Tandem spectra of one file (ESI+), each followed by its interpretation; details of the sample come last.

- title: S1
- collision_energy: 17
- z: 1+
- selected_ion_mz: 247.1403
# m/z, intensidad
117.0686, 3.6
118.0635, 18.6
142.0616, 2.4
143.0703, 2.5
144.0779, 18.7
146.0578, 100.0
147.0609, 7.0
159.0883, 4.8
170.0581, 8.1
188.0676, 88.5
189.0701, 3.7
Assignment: Mass differences fit C3H9N to 188.0676. No formula scored well. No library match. Elutes at 3.8 min.

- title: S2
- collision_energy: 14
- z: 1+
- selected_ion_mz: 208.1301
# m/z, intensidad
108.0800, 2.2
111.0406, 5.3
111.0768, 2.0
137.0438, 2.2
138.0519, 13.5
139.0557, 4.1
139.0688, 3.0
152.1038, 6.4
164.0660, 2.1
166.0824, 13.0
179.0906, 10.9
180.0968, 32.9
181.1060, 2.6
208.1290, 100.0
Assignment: Mass differences fit C3H6 to 166.0824. No formula scored well. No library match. Elutes at 4.7 min.

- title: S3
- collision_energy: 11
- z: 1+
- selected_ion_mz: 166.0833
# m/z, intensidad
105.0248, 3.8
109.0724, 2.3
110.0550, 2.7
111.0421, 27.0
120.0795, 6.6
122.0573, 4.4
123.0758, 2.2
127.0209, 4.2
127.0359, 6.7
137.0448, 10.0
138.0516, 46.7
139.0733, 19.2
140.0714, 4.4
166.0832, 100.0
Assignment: Mass differences fit HCN to 139.0733, C2H4 to 138.0516. Small ions: 120.0795 C8H10N+. No formula scored well. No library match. Elutes at 4.3 min.

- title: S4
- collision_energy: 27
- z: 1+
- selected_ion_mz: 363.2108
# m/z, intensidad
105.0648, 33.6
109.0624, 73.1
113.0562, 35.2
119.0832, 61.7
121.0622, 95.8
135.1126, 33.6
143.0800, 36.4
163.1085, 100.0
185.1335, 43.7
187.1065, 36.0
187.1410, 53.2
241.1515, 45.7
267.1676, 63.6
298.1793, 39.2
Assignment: Small ions: 143.0800 C6H11N2O2+, 105.0648 C3H9N2O2+. No formula scored well. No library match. Elutes at 5.1 min.

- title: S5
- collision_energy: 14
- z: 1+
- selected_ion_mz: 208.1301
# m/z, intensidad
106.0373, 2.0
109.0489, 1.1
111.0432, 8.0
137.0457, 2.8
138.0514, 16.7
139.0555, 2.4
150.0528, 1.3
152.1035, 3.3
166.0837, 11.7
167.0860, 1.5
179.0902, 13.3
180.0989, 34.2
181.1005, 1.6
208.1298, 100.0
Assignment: Mass differences fit C2H4 to 180.0989, C3H6 to 166.0837. No formula scored well. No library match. Elutes at 4.6 min.

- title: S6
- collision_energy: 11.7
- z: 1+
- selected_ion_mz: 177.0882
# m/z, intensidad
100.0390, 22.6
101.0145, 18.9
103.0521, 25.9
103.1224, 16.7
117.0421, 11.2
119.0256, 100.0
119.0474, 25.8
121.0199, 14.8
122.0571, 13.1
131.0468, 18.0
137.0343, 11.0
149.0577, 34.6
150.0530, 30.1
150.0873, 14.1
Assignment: Mass differences fit C2H4 to 149.0577, C2H6O to 131.0468. Small ions: 100.0390 C4H6NO2+. No formula scored well. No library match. Elutes at 4.3 min.

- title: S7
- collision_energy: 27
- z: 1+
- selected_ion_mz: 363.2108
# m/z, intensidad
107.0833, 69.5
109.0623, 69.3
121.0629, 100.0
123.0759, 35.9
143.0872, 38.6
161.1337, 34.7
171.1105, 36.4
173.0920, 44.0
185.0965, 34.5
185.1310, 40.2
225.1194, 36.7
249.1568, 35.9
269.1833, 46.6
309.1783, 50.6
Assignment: Mass differences fit 3 H2O to 309.1783. No formula scored well. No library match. Elutes at 4.9 min.

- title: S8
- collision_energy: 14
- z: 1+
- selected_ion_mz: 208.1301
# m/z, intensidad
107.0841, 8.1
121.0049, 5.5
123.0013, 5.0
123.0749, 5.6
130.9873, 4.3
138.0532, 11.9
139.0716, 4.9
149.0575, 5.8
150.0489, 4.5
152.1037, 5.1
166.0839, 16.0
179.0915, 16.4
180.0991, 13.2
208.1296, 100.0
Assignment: Mass differences fit C2H4 to 180.0991, C3H6 to 166.0839, C3H9N to 149.0575. Small ions: 107.0841 C8H11+. No formula scored well. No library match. Elutes at 3.8 min.

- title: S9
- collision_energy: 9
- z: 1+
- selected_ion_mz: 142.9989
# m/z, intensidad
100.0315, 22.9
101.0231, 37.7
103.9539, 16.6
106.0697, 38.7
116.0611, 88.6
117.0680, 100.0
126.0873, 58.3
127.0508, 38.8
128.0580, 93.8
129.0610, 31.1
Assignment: No formula scored well. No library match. Elutes at 5.0 min.

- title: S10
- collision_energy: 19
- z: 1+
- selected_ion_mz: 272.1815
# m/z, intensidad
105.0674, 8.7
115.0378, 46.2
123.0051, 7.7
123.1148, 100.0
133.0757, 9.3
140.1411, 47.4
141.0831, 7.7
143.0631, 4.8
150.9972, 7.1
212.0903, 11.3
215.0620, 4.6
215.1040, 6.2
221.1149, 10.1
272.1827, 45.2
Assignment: Mass differences fit C5H8O4 to 140.1411. No formula scored well. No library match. Elutes at 4.7 min.

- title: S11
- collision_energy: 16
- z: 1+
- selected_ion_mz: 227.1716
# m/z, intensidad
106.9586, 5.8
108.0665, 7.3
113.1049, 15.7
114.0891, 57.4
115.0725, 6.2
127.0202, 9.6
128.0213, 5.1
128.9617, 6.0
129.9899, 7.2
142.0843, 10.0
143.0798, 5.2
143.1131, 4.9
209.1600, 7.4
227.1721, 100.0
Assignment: The ion at 114.0891 would be the monomer if this is a proton-bound dimer. Mass differences fit H2O to 209.1600. No formula scored well. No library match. Elutes at 4.6 min.

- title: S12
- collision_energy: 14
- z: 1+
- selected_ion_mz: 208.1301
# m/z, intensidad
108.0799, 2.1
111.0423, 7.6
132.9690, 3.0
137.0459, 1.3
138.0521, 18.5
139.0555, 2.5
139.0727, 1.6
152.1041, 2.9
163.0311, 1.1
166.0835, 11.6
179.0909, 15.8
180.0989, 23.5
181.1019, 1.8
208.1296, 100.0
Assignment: Mass differences fit C2H4 to 180.0989, C3H6 to 166.0835. No formula scored well. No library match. Elutes at 4.0 min.

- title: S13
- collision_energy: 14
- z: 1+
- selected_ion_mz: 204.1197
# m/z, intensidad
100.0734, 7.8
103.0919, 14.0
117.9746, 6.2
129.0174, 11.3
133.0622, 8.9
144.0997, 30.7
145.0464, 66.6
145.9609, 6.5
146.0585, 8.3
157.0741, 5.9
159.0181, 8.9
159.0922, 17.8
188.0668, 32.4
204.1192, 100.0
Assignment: Mass differences fit C3H9N to 145.0464, C2H4O2 to 144.0997. No formula scored well. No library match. Elutes at 3.1 min.

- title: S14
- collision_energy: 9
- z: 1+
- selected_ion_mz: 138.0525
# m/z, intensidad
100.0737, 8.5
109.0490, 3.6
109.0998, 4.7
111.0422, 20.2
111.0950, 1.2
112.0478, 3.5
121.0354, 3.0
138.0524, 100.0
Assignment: Mass differences fit HCN to 111.0422. No formula scored well. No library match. Elutes at 4.3 min.

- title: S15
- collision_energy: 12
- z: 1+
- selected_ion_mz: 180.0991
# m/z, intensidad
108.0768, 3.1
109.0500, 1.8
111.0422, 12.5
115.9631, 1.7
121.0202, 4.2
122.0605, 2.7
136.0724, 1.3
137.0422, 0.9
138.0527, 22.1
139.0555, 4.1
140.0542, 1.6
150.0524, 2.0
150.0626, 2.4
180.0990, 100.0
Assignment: Ion formula probably C8H15NNaO2+. This ion alone may not settle the call. Elutes at 4.3 min.

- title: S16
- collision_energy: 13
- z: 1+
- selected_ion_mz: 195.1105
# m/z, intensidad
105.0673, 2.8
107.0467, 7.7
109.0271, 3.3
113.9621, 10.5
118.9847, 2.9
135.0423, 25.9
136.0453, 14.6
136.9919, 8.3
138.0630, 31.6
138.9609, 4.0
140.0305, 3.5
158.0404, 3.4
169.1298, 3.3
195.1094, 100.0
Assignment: No formula scored well. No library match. Elutes at 3.6 min.

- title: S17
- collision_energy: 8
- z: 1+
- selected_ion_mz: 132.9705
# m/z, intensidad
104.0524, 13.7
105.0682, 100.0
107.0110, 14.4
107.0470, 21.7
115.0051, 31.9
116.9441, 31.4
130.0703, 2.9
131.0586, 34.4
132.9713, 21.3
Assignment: No formula scored well. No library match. Elutes at 3.8 min.

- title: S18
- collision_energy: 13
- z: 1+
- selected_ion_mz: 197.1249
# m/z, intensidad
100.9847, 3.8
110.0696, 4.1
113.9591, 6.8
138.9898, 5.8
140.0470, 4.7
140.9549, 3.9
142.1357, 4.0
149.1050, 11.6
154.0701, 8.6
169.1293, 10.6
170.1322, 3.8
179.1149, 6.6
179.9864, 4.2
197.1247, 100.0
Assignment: Mass differences fit H2O to 179.1149, CO to 169.1293. No formula scored well. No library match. Elutes at 3.4 min.

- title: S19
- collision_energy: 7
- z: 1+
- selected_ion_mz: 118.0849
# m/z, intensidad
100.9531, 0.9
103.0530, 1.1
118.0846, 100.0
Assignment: Ion formula C5H12NO2+; adduct and structure open. A better scan would help confirm this. Elutes at 3.0 min.

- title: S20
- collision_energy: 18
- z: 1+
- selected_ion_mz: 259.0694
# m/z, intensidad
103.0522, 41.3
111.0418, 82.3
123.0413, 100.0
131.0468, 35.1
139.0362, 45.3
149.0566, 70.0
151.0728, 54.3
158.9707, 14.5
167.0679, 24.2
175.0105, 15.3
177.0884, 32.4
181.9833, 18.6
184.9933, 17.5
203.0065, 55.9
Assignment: Mass differences fit C4H8 to 203.0065. No formula scored well. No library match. Elutes at 4.6 min.

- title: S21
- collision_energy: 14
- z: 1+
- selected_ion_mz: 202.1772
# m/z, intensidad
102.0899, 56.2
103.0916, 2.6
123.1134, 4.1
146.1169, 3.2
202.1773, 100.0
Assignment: [M+H]+ of C11H23NO2, probably 4-Hydroxy-1-(2-hydroxyethyl)-2,2,6,6-tetramethylpiperidine, CC1(C)CC(O)CC(C)(C)N1CCO. Class: Piperidines. Confidence 0.71. Elutes at 3.5 min.
Possible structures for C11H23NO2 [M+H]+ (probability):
4-Hydroxy-1-(2-hydroxyethyl)-2,2,6,6-tetramethylpiperidine, CC1(C)CC(O)CC(C)(C)N1CCO: 0.71
1-(2-hydroxyethyl)-2,2,5,6-tetramethylpiperidin-4-ol, CC1C(O)CC(C)(C)N(CCO)C1C: 0.03
something else: 0.26
Annotated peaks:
202.1773 = C11H24NO2+ precursor
146.1169 = C7H16NO2+ loss of C4H8
102.0899 = C5H12NO+

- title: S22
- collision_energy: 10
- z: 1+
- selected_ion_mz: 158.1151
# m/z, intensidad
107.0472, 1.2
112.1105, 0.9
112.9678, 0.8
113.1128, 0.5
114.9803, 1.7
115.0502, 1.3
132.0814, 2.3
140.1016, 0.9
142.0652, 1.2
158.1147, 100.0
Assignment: Mass differences fit CH2O2 to 112.1105. Small ions: 112.1105 C7H14N+. No formula scored well. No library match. Elutes at 5.0 min.

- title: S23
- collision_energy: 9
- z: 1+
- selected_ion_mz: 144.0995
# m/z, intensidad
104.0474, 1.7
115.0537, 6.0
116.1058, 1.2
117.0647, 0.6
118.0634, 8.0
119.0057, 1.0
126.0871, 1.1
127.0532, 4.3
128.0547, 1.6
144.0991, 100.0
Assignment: Mass differences fit CO to 116.1058. No formula scored well. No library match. Elutes at 3.7 min.

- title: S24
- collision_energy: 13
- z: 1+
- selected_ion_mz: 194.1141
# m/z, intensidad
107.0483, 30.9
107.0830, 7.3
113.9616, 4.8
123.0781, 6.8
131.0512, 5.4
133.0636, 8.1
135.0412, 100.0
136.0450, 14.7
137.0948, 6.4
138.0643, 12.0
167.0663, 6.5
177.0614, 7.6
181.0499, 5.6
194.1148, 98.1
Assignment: Mass differences fit C3H9N to 135.0412. Small ions: 138.0643 C6H8N3O+. No formula scored well. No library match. Elutes at 4.7 min.

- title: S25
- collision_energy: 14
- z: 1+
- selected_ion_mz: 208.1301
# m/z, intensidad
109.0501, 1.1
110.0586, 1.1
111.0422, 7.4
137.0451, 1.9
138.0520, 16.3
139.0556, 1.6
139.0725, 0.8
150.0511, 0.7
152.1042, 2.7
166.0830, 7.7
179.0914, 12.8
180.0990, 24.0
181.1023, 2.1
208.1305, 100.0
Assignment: Mass differences fit C2H4 to 180.0990, C3H6 to 166.0830. No formula scored well. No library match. Elutes at 4.4 min.

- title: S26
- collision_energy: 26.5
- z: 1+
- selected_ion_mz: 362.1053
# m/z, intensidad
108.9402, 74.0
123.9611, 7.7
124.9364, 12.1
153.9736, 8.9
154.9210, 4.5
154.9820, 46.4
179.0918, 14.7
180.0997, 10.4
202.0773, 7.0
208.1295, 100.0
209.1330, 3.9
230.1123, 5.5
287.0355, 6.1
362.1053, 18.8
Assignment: Formula candidates: C13H25NNaO5S2+, score 0.13. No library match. Elutes at 4.2 min.

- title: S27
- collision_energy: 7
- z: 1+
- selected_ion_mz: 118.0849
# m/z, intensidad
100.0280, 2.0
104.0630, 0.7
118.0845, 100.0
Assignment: Ion formula C5H12NO2+; adduct and structure open. A better scan would help confirm this. Elutes at 4.1 min.

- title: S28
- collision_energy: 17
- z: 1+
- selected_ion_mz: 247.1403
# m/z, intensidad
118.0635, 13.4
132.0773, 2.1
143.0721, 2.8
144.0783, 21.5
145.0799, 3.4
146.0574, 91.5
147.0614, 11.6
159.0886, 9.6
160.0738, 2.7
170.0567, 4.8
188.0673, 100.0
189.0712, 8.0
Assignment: Mass differences fit C3H9N to 188.0673. No formula scored well. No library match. Elutes at 4.0 min.

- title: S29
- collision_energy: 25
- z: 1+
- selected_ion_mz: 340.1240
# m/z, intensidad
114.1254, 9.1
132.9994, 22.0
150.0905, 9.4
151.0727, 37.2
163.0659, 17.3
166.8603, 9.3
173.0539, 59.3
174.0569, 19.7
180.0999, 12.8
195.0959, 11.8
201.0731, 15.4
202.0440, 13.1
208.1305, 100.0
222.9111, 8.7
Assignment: Small ions: 173.0539 C6H9N2O4+, 150.0905 C9H12NO+. No formula scored well. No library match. Elutes at 4.5 min.

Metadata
Species: Homo sapiens
MS platform: Agilent 6550 QTOF
Clinical group: unexplained infertility
Method: RPLC positive mode
Material: follicular fluid
Sample metadata: fertility status: UI; sample source: Follicular fluid
Title: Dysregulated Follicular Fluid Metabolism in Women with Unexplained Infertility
